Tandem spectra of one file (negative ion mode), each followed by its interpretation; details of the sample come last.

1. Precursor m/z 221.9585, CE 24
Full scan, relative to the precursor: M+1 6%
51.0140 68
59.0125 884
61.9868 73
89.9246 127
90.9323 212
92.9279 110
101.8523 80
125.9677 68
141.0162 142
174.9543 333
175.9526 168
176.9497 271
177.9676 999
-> Reads as inorganic or metal-containing ion. It comes off at 3.0 min.

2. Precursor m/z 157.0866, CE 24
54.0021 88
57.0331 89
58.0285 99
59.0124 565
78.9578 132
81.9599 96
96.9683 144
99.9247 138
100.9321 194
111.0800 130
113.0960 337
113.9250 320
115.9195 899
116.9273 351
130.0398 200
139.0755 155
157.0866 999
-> Mass differences fit CO2 to 113.0960. No confident formula. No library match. The spectrum may be mixed. It comes off at 3.0 min.

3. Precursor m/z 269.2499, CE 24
59.0125 435 C2H3O2-
60.9942 73
261.0625 92
269.2491 999 C17H33O2- precursor
-> Ion C17H33O2-, likely [M-H]- of C17H34O2; structure open. A better scan would help confirm this. The spectrum may be mixed. It comes off at 2.9 min.
Chance of each structure for C17H34O2 [M-H]-: 17-hydroxyheptadecanal, O=CCCCCCCCCCCCCCCCCO 10%; heptadec-4-ene-1,2-diol, CCCCCCCCCCCCC=CCC(O)CO 6%; other 84%

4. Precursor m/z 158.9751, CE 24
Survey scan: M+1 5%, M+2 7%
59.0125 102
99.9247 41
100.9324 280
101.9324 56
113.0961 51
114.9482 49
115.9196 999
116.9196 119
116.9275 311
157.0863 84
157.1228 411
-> Reads as inorganic or metal-containing ion. It comes off at 3.0 min.

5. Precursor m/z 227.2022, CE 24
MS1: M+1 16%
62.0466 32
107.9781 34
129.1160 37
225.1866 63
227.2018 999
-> Ion formula probably C14H27O2-. It comes off at 2.9 min.

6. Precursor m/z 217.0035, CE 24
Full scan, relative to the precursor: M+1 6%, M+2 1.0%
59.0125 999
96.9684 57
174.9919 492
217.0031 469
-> Mass differences fit C2H2O to 174.9919. Tentative formulas, best first: C4H11O6P2- (score 0.51, explains 81%); C5H5N4O4S- (score 0.43, explains 67%). If right, neutral C4H12O6P2, [M-H]-. Under C4H11O6P2-: assigned ions: 174.9919 C2H9O5P2-, 59.0125 C2H3O2-. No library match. It comes off at 2.9 min.

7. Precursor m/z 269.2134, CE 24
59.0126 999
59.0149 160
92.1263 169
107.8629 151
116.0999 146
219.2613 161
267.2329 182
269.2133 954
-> Tentative formulas, best first: C16H29O3- (score 0.52, explains 41%). If right, neutral C16H30O3, [M-H]-. Under C16H29O3-: fragment formulas: 59.0149 C2H3O2-, 59.0126 C2H3O2-. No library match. The spectrum may be mixed. It comes off at 2.9 min.

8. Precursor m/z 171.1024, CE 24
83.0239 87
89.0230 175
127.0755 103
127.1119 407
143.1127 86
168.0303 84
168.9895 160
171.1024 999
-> Ion formula probably C9H15O3-. A better scan would help confirm this. The spectrum may be mixed. It comes off at 3.0 min.

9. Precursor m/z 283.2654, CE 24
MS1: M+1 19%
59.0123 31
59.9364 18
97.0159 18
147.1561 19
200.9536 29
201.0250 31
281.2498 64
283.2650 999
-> Ion C18H35O2-, likely [M-H]- of C18H36O2; structure open. It comes off at 3.0 min.

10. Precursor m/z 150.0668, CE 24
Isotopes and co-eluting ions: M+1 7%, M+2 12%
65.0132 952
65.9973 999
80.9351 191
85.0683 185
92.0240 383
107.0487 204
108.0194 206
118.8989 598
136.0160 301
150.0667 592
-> Mass differences fit C3H6 to 108.0194. No confident formula. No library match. It comes off at 3.0 min.

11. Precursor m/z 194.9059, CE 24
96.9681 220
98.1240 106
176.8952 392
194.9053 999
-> Reads as inorganic or metal-containing ion. A better scan would help confirm this. It comes off at 3.0 min.

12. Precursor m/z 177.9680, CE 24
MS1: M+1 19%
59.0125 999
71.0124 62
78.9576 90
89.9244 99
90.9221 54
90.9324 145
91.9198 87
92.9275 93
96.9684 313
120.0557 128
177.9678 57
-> Reads as inorganic or metal-containing ion. It comes off at 3.0 min.

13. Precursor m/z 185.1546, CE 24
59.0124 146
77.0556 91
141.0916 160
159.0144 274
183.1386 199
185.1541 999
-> Ion formula probably C11H21O2-. A better scan would help confirm this. The spectrum may be mixed. It comes off at 2.9 min.

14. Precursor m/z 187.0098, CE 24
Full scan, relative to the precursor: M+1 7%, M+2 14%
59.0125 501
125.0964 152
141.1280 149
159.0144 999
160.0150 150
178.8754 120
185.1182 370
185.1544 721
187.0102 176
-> Mass differences fit CO to 159.0144. No confident formula. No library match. It comes off at 2.9 min.

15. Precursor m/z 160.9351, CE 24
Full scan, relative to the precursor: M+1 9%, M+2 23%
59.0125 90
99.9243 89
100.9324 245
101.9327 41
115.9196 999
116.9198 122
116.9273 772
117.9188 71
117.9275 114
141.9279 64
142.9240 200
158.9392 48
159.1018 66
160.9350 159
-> Reads as inorganic or metal-containing ion. It comes off at 3.0 min.

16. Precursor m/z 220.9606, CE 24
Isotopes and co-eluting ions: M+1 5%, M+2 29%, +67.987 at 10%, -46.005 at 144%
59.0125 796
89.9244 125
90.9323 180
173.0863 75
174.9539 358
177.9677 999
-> Reads as inorganic or metal-containing ion. It comes off at 2.9 min.

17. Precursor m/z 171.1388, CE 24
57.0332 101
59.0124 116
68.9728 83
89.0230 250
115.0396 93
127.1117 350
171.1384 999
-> The ion is C10H19O2-. A better scan would help confirm this. The spectrum may be mixed. It comes off at 3.0 min.

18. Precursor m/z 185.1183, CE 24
59.0124 153 C2H3O2-
91.8643 162
106.9433 166
141.0913 297 C8H13O2-
141.1290 212 C9H17O-
183.1381 287
185.1182 999 C10H17O3- precursor
-> Ion formula probably C10H17O3-. A better scan would help confirm this. The spectrum may be mixed. It comes off at 2.8 min.
Chance of each structure for C10H18O3 [M-H]-: Acetyl Octanoate, CCCCCCCC(=O)OC(C)=O 7%; acetyl 2-ethylhexanoate, CCCCC(CC)C(=O)OC(C)=O 6%; other 87%

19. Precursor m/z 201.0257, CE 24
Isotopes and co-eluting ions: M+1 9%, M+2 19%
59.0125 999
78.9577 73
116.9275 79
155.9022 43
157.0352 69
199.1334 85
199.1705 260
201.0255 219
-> Tentative formulas, best first: C5H5N4O5- (score 0.11, explains 30%). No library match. It comes off at 2.9 min.

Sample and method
Organism: Homo sapiens
Mass spectrometer: Thermo Q Exactive Orbitrap
Strain: K562
Genotype: IFITM3 overexpression
Material: cultured cells
This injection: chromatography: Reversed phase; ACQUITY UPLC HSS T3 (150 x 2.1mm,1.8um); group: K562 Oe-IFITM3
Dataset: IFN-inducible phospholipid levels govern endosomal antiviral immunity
